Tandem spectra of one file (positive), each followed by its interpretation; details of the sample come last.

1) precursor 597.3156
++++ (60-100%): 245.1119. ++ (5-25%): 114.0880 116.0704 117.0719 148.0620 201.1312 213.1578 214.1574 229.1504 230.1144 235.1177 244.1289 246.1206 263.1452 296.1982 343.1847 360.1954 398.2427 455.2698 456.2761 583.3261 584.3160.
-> Low-mass fragments fit 116.0704 C5H10NO2+. Observed at 4.2 min.

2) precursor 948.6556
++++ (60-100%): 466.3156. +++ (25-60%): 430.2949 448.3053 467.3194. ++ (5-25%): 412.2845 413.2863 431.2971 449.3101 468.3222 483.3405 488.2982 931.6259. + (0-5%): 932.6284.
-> [2M+NH4]+ of C26H43NO6; probably glycocholic acid, CC(CCC(=O)NCC(=O)O)C1CCC2C3C(O)CC4CC(O)CCC4(C)C3CC(O)C12C or a near isomer. Class: Steroids and steroid derivatives. Another ion of the same compound would help confirm this. Observed at 4.8 min.
Annotated peaks: 931.6259: C52H87N2O12+ (NH3 lost)

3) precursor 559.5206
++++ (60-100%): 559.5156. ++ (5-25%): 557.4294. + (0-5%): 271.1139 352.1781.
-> Composition C34H68N2NaO2+; not identified further. Another ion of the same compound would help confirm this. Observed at 9.7 min.

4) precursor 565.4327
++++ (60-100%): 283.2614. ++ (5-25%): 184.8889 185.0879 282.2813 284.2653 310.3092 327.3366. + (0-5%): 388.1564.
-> [M+H]+ of C30H60O9; probably CCCCCCCCCCCCCCCC(=O)OCCOCCOCCOCCOCCOCCOCCO or a near isomer. Class: Fatty Acyls. Observed at 8.7 min.
Annotated peaks: 283.2614: C18H35O2+
Candidates for C30H60O9 [M+H]+, with the chance of each: 74% CCCCCCCCCCCCCCCC(=O)OCCOCCOCCOCCOCCOCCOCCO | 26% not listed

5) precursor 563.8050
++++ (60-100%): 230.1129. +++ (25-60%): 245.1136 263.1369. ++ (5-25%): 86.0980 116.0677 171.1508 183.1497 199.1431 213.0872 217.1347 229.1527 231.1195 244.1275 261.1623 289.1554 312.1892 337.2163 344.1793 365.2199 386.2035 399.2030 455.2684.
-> Low-mass fragments fit 86.0980 C5H12N+. Observed at 4.0 min.

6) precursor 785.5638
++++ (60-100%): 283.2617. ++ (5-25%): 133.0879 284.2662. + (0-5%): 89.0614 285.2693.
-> Tentatively CCCCCCCCCCCCCCCC(=O)OCCOCCOCCOCCOCCOCCOCCOCCOCCOCCOCCOCCO or a related isomer (C40H80O14, [M+H]+). Observed at 8.4 min.
Annotated peaks: 283.2617: C18H35O2+
Candidates for C40H80O14 [M+H]+, with the chance of each: 67% CCCCCCCCCCCCCCCC(=O)OCCOCCOCCOCCOCCOCCOCCOCCOCCOCCOCCOCCO | 33% not listed

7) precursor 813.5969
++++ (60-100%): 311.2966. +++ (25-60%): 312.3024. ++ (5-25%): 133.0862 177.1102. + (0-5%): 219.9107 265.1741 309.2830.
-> Tentatively CCCCCCCCCCCCCCCCCC(=O)OCCOCCOCCOCCOCCOCCOCCOCCOCCOCCOCCOCCO or a related isomer (C42H84O14, [M+H]+). Class: Fatty Acyls. Observed at 9.2 min.
Annotated peaks: 133.0862: C6H13O3+ | 177.1102: C8H17O4+ | 311.2966: C20H39O2+
Candidates for C42H84O14 [M+H]+, with the chance of each: 67% CCCCCCCCCCCCCCCCCC(=O)OCCOCCOCCOCCOCCOCCOCCOCCOCCOCCOCCOCCO | 33% not listed

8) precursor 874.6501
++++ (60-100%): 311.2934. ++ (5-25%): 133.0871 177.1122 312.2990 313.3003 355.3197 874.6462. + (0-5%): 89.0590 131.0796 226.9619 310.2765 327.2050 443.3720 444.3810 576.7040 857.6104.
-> Ion C44H92NO15+, likely [M+NH4]+ of C44H88O15; structure open. A better scan would help confirm this. Observed at 9.1 min.
Annotated peaks: 133.0871: C6H13O3+ | 177.1122: C8H17O4+ | 311.2934: C20H39O2+ | 355.3197: C22H43O3+ | 444.3810: C29H50NO2+ | 874.6462: precursor
Candidates for C44H88O15 [M+NH4]+, with the chance of each: 16% CCCCCCCCCCCCCCCCCC(=O)OCCOCCOCCOCCOCCOCCOCCOCCOCCOCCOCCOCCOCCO (in silico) | 84% not listed

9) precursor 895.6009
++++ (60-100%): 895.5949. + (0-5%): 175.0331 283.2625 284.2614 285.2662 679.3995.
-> Best ion formula, uncertain: C44H88NaO16+. A better scan would help confirm this. Observed at 8.4 min.

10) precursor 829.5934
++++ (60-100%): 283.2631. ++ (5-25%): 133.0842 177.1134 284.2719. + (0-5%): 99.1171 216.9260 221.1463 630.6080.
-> Tentatively CCCCCCCCCCCCCCCC(=O)OCCOCCOCCOCCOCCOCCOCCOCCOCCOCCOCCOCCOCCO or a related isomer (C42H84O15, [M+H]+). Observed at 8.4 min.
Annotated peaks: 99.1171: C7H15+ | 133.0842: C6H13O3+ | 177.1134: C8H17O4+ | 283.2631: C18H35O2+
Candidates for C42H84O15 [M+H]+, with the chance of each: 63% CCCCCCCCCCCCCCCC(=O)OCCOCCOCCOCCOCCOCCOCCOCCOCCOCCOCCOCCOCCO | 37% not listed

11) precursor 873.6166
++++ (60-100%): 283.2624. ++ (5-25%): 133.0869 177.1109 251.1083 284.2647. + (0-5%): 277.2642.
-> Tentatively CCCCCCCCCCCCCCCC(=O)OCCOCCOCCOCCOCCOCCOCCOCCOCCOCCOCCOCCOCCOCCO or a related isomer (C44H88O16, [M+H]+). Observed at 8.4 min.
Annotated peaks: 133.0869: C6H13O3+ | 177.1109: C8H17O4+ | 251.1083: C17H15O2+ | 283.2624: C18H35O2+
Candidates for C44H88O16 [M+H]+, with the chance of each: 60% CCCCCCCCCCCCCCCC(=O)OCCOCCOCCOCCOCCOCCOCCOCCOCCOCCOCCOCCOCCOCCO | 40% not listed

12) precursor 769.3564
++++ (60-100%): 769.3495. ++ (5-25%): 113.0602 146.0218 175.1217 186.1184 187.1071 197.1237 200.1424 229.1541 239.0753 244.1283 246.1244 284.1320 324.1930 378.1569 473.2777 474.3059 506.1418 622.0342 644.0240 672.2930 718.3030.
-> Ion C39H50N6NaO9+, likely [M+Na]+ of C39H50N6O9; structure open. Class: Polypeptides. Another ion of the same compound would help confirm this. Observed at 4.2 min.
Annotated peaks: 113.0602: C6H9O2+ | 769.3495: precursor

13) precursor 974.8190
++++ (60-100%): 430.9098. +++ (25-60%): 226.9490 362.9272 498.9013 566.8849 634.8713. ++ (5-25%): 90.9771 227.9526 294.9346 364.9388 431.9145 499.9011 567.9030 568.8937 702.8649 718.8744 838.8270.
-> Reads as salt cluster ion (C14H14O28Na15+). Observed at 13.2 min.

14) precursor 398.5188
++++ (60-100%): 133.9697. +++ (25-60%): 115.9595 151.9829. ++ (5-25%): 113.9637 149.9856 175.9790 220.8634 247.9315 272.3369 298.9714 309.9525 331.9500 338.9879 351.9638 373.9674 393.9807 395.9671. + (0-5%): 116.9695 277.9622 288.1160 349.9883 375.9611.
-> Reads as inorganic or metal-containing ion. Observed at 13.6 min.

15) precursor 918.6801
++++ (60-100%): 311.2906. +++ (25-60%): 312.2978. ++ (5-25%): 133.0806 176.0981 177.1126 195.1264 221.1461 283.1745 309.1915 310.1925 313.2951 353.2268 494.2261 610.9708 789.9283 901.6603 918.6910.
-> Best ion formula, uncertain: C46H96NO16+. A better scan would help confirm this. Some main peaks are unassigned, so the spectrum may be mixed. Observed at 9.1 min.

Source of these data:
Acquired on: maXis
Sample metadata: treatment: Glycocholic acid; setting: bioreactor; time: 1 h
Data set: Bile Acid Bioreactor Samples
